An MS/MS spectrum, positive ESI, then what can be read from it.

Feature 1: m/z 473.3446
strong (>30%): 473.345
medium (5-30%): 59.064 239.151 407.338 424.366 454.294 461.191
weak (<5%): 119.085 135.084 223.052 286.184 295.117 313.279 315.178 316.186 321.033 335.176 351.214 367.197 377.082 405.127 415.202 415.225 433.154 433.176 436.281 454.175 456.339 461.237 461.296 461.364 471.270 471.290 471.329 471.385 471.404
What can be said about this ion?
Ion formula C24H50NaO7+; adduct and structure open. This ion alone may not settle the call. RT 101 s.

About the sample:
Source: Mus musculus
Sample: method: QTOF positive mode; sex: male; material: retinal tissue; time: 1 year old
Project: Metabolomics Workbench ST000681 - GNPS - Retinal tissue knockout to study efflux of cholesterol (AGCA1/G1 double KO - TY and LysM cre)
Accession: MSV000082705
